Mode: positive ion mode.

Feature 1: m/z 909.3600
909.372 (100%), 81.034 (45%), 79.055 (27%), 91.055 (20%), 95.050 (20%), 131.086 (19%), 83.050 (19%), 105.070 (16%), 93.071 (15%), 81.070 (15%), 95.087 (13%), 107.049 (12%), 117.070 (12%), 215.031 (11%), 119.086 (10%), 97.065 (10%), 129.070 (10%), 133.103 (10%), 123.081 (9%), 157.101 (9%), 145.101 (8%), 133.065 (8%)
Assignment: Small ions: 157.101 C12H13+, 145.101 C11H13+, 131.086 C10H11+, 129.070 C10H9+, 119.086 C9H11+, 117.070 C9H9+, 105.070 C8H9+, 91.055 C7H7+, 83.050 C5H7O+, 81.070 C6H9+, 81.034 C5H5O+, 79.055 C6H7+. Commonly read as 91.055 (benzyl or tropylium), though other structures fit. Observed at 4.2 min.

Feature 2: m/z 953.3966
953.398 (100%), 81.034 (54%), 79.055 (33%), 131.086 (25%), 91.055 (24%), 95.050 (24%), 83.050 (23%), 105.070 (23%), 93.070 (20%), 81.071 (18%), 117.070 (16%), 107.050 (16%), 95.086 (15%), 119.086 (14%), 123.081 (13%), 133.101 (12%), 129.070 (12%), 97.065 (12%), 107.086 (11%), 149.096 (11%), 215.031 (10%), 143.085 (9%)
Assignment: Small ions: 143.085 C11H11+, 131.086 C10H11+, 129.070 C10H9+, 119.086 C9H11+, 117.070 C9H9+, 107.086 C8H11+, 105.070 C8H9+, 95.086 C7H11+, 93.070 C7H9+, 91.055 C7H7+, 83.050 C5H7O+, 81.071 C6H9+, 81.034 C5H5O+, 79.055 C6H7+. Commonly read as 91.055 (benzyl or tropylium), though other structures fit. Observed at 4.2 min.

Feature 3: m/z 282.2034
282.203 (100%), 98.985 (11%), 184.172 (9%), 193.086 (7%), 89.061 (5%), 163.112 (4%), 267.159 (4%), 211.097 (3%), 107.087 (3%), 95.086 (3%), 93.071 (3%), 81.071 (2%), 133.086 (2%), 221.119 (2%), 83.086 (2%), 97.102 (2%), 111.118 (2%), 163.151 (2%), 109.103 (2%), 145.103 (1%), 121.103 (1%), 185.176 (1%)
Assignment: Small ions: 111.118 C8H15+, 97.102 C7H13+, 83.086 C6H11+. Observed at 4.2 min.

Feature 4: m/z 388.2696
87.045 (100%) [C4H7O2+], 193.122 (17%) [C12H17O2+], 133.101 (16%), 147.117 (16%) [C11H15+], 211.133 (11%) [C12H19O3+], 253.143 (9%), 175.114 (8%), 388.270 (7%) [C20H38NO6+ precursor], 271.154 (7%) [C14H23O5+], 313.164 (6%), 151.112 (5%) [C10H15O+], 105.071 (5%), 302.232 (5%) [C16H32NO4+ loss of C4H6O2], 93.071 (4%), 88.048 (4%), 119.086 (4%), 91.056 (3%), 229.143 (3%), 89.061 (3%), 131.087 (3%), 107.087 (2%), 133.087 (2%)
Assignment: Tentative composition C20H38NO6+. Observed at 4.3 min.

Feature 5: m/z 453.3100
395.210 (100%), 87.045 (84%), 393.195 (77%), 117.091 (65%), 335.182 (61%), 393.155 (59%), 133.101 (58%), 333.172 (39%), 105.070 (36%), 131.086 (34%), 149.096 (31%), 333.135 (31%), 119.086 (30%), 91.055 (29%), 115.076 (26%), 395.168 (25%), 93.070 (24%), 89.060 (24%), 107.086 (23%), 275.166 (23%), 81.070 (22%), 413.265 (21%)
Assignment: Small ions: 131.086 C10H11+, 119.086 C9H11+, 107.086 C8H11+, 105.070 C8H9+, 93.070 C7H9+, 91.055 C7H7+, 89.060 C4H9O2+, 87.045 C4H7O2+, 81.070 C6H9+. Commonly read as 91.055 (benzyl or tropylium), 89.060 (polyethylene glycol unit), though other structures fit. Observed at 4.3 min.

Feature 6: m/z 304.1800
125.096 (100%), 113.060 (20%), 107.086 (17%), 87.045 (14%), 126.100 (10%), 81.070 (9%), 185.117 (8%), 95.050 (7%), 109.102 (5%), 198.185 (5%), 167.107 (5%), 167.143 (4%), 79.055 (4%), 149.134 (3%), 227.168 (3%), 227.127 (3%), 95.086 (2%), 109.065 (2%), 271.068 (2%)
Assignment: Small ions: 109.102 C8H13+, 107.086 C8H11+, 87.045 C4H7O2+, 81.070 C6H9+. Observed at 4.3 min.

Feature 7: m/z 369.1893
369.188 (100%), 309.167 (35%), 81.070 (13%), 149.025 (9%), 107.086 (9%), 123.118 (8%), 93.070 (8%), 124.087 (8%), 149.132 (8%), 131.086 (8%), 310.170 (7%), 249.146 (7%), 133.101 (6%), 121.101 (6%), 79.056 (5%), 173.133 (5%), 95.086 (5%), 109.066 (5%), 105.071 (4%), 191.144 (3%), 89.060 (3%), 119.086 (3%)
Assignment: Mass differences fit C2H4O2 to 309.167. Small ions: 173.133 C13H17+, 149.132 C11H17+, 131.086 C10H11+, 121.101 C9H13+, 119.086 C9H11+, 107.086 C8H11+, 95.086 C7H11+, 93.070 C7H9+, 89.060 C4H9O2+, 81.070 C6H9+. Observed at 4.3 min.

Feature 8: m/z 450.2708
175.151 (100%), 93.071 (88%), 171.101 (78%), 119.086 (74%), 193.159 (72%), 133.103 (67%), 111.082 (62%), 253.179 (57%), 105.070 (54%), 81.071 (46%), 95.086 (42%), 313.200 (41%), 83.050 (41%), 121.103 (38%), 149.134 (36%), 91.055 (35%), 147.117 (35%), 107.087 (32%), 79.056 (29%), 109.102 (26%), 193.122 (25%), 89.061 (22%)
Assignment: C21H40NO9+; most likely C21H36O9 as [M+NH4]+. No structure assigned. Observed at 4.3 min.

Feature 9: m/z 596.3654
215.128 (100%) [C11H19O4+], 89.060 (23%) [C4H9O2+], 133.086 (15%), 216.131 (14%), 87.045 (9%) [C4H7O2+], 259.154 (7%) [C13H23O5+], 391.233 (6%) [C19H35O8+], 177.112 (6%), 197.117 (6%) [C11H17O3+], 81.071 (5%) [C6H9+], 107.086 (5%) [C8H11+], 79.056 (5%), 125.098 (5%), 561.328 (5%) [C28H49O11+ loss of H2O + NH3], 93.070 (4%) [C7H9+], 95.086 (4%) [C7H11+], 97.102 (4%) [C7H13+], 105.070 (4%), 303.186 (4%), 91.055 (4%), 81.034 (3%), 99.046 (3%)
Assignment: C28H54NO12+; most likely C28H50O12 as [M+NH4]+. No structure assigned. Observed at 4.5 min.
Chance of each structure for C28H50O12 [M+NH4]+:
- O=C(O)CCCCCCCC(=O)OCCOCCOCCOCCOCCOC(=O)CCCCCCCC(=O)O (in silico) (0.10)
- none of these (0.90)

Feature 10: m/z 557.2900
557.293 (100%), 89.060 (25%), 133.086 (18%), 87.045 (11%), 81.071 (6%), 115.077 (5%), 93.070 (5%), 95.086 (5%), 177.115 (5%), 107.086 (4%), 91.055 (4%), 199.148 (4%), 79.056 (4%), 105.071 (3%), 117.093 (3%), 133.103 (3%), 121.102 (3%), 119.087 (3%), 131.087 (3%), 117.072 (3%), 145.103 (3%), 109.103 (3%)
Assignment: Small ions: 121.102 C9H13+, 107.086 C8H11+, 95.086 C7H11+, 93.070 C7H9+, 91.055 C7H7+, 89.060 C4H9O2+. Commonly read as 89.060 (polyethylene glycol unit), though other structures fit. Observed at 4.5 min.

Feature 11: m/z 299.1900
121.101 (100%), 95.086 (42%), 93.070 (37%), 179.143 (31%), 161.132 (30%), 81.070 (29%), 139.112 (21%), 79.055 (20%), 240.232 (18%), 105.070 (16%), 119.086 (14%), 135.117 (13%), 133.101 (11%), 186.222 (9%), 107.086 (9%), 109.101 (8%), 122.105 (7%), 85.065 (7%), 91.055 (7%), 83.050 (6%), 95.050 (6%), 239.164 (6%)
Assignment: Small ions: 161.132 C12H17+, 135.117 C10H15+, 121.101 C9H13+, 119.086 C9H11+, 109.101 C8H13+, 107.086 C8H11+, 105.070 C8H9+, 95.086 C7H11+, 95.050 C6H7O+, 93.070 C7H9+, 91.055 C7H7+, 85.065 C5H9O+, 83.050 C5H7O+, 81.070 C6H9+, 79.055 C6H7+. Observed at 4.5 min.

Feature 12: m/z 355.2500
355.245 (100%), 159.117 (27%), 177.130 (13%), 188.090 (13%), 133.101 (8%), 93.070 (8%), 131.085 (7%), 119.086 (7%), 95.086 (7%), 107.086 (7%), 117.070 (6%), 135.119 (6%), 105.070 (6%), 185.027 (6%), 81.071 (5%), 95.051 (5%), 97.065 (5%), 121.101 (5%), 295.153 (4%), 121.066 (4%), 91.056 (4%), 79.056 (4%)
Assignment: Small ions: 131.085 C10H11+, 121.101 C9H13+, 119.086 C9H11+, 117.070 C9H9+, 107.086 C8H11+, 105.070 C8H9+, 97.065 C6H9O+, 95.086 C7H11+, 93.070 C7H9+, 81.071 C6H9+. Observed at 4.5 min.

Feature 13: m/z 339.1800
339.178 (100%) [C16H28NaO6+ precursor], 279.157 (36%) [C14H24NaO4+ loss of C2H4O2], 171.138 (24%) [C10H19O2+], 185.027 (19%), 161.132 (15%) [C12H17+], 171.011 (13%), 107.086 (12%) [C8H11+], 81.071 (12%) [C6H9+], 175.148 (11%) [C13H19+], 95.087 (11%), 221.153 (11%) [C14H21O2+], 119.086 (11%) [C9H11+], 133.103 (10%), 203.143 (10%) [C14H19O+], 121.101 (10%) [C9H13+], 93.071 (9%), 131.086 (9%) [C10H11+], 91.056 (9%), 105.070 (8%) [C8H9+], 280.160 (8%), 219.136 (8%) [C12H20NaO2+], 145.103 (7%)
Assignment: Tentative composition C16H28NaO6+. This spectrum alone may not be enough to confirm it. Observed at 4.5 min.

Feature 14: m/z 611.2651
611.266 (100%) [C28H44NaO13+ precursor], 551.246 (48%) [C26H40NaO11+ loss of C2H4O2], 491.224 (35%) [C24H36NaO9+], 89.060 (25%) [C4H9O2+], 171.117 (23%) [C13H15+], 431.204 (21%) [C22H32NaO7+], 552.249 (20%), 133.086 (15%), 91.056 (12%), 371.184 (12%) [C20H28NaO5+], 87.045 (11%) [C4H7O2+], 492.228 (11%), 105.070 (10%) [C8H9+], 79.055 (10%) [C6H7+], 131.086 (10%) [C10H11+], 129.070 (10%) [C10H9+], 553.266 (9%), 119.086 (9%) [C9H11+], 93.070 (9%) [C7H9+], 117.070 (9%) [C9H9+], 229.159 (8%) [C16H21O+], 143.085 (8%) [C11H11+]
Assignment: C28H44NaO13+; most likely C28H44O13 as [M+Na]+. No structure assigned. This ion alone may not settle the call. Observed at 4.5 min.

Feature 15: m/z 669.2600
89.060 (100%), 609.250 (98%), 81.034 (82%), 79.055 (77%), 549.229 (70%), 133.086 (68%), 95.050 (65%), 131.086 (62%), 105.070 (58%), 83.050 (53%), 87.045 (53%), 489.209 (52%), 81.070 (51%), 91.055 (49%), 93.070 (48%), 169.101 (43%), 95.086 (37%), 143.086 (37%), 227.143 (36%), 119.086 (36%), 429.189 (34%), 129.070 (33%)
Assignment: Small ions: 169.101 C13H13+, 143.086 C11H11+, 131.086 C10H11+, 129.070 C10H9+, 119.086 C9H11+, 105.070 C8H9+, 95.086 C7H11+, 93.070 C7H9+, 91.055 C7H7+, 89.060 C4H9O2+, 87.045 C4H7O2+, 83.050 C5H7O+, 81.070 C6H9+, 81.034 C5H5O+, 79.055 C6H7+. Commonly read as 91.055 (benzyl or tropylium), 89.060 (polyethylene glycol unit), though other structures fit. Observed at 4.5 min.

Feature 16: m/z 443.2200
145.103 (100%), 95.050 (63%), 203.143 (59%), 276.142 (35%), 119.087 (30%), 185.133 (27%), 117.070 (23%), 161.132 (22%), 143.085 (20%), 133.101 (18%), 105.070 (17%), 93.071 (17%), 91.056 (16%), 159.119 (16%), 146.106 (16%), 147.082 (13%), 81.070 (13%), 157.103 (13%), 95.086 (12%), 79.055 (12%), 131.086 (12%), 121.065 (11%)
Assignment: Small ions: 161.132 C12H17+, 143.085 C11H11+, 131.086 C10H11+, 117.070 C9H9+, 105.070 C8H9+, 95.086 C7H11+, 81.070 C6H9+, 79.055 C6H7+. Observed at 4.6 min.

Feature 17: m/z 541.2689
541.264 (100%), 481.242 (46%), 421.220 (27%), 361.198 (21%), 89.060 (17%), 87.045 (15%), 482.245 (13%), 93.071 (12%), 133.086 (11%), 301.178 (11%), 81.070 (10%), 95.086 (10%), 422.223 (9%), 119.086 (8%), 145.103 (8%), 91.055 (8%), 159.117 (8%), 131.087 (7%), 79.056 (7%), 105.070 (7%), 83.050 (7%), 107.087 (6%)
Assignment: Small ions: 159.117 C12H15+, 119.086 C9H11+, 105.070 C8H9+, 95.086 C7H11+, 91.055 C7H7+, 89.060 C4H9O2+, 87.045 C4H7O2+, 83.050 C5H7O+, 81.070 C6H9+. Commonly read as 91.055 (benzyl or tropylium), 89.060 (polyethylene glycol unit), though other structures fit. Observed at 4.6 min.

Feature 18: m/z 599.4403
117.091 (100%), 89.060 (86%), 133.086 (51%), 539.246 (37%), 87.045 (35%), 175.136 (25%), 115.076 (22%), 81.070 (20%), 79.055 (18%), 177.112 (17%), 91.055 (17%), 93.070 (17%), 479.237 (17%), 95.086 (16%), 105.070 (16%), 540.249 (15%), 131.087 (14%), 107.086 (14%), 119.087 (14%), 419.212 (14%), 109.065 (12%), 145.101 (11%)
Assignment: Small ions: 145.101 C11H13+, 107.086 C8H11+, 105.070 C8H9+, 95.086 C7H11+, 93.070 C7H9+, 91.055 C7H7+, 89.060 C4H9O2+, 87.045 C4H7O2+, 81.070 C6H9+, 79.055 C6H7+. Commonly read as 91.055 (benzyl or tropylium), 89.060 (polyethylene glycol unit), though other structures fit. Observed at 4.6 min.

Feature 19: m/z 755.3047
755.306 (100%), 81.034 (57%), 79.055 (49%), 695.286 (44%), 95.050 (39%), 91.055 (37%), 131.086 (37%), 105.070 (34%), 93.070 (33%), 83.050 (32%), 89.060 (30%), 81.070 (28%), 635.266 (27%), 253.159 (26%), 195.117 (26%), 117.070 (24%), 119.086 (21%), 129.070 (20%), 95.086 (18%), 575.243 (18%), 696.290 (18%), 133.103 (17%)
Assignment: Candidate ion formulas, none certain: C43H47O12+, score 0.16. Mass differences fit C2H4O2 to 695.286, C6H12O6 to 575.243. Small ions: 131.086 C10H11+, 129.070 C10H9+, 119.086 C9H11+, 117.070 C9H9+, 105.070 C8H9+, 95.086 C7H11+, 93.070 C7H9+, 91.055 C7H7+, 89.060 C4H9O2+, 83.050 C5H7O+, 81.070 C6H9+, 81.034 C5H5O+, 79.055 C6H7+. Commonly read as 91.055 (benzyl or tropylium), 89.060 (polyethylene glycol unit), though other structures fit. Observed at 4.6 min.

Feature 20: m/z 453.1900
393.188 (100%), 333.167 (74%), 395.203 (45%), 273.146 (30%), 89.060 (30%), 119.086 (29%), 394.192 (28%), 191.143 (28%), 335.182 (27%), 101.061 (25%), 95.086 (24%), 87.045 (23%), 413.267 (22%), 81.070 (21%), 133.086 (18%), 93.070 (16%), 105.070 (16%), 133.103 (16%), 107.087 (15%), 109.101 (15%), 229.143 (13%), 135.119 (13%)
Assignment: Candidate ion formulas, none certain: C18H33N2O9S+, score 0.12. Small ions: 119.086 C9H11+, 109.101 C8H13+, 105.070 C8H9+, 95.086 C7H11+, 93.070 C7H9+, 89.060 C4H9O2+, 87.045 C4H7O2+, 81.070 C6H9+. Commonly read as 89.060 (polyethylene glycol unit), though other structures fit. Observed at 4.7 min.

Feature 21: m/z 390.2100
149.023 (100%) [C8H5O3+], 135.117 (49%) [C10H15+], 133.101 (48%), 175.148 (46%) [C13H19+], 151.112 (38%) [C10H15O+], 107.086 (26%) [C8H11+], 93.070 (24%) [C7H9+], 253.180 (24%) [C15H25O3+], 95.086 (20%) [C7H11+], 105.070 (20%) [C8H9+], 121.101 (19%) [C9H13+], 193.159 (17%) [C13H21O+], 81.070 (17%) [C6H9+], 85.065 (15%) [C5H9O+], 119.086 (13%) [C9H11+], 109.101 (12%) [C8H13+], 167.034 (11%) [C8H7O4+], 91.055 (11%) [C7H7+], 313.206 (9%), 211.133 (9%) [C12H19O3+], 79.056 (9%), 147.117 (8%) [C11H15+]
Assignment: C18H32NO8+; most likely C18H28O8 as [M+NH4]+. No structure assigned. This scan alone may not settle the call. Observed at 4.7 min.

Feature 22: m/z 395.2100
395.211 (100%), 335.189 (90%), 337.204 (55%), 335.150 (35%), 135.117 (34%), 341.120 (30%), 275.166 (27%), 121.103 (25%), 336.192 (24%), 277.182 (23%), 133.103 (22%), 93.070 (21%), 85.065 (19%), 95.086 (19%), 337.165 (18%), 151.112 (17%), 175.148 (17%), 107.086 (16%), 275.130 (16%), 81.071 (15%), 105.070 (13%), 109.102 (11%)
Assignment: Mass differences fit C2H4O2 to 335.189. Small ions: 135.117 C10H15+, 109.102 C8H13+, 107.086 C8H11+, 105.070 C8H9+, 95.086 C7H11+, 93.070 C7H9+, 85.065 C5H9O+, 81.071 C6H9+. Observed at 4.7 min.

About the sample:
Source: Homo sapiens
Instrument: Q Exactive
Preparation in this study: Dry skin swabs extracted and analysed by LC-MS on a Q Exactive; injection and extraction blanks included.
This injection: time: 0 days since placement; clinical group: pre rupture; material: skin swab, left hip (dry swab)
Dataset: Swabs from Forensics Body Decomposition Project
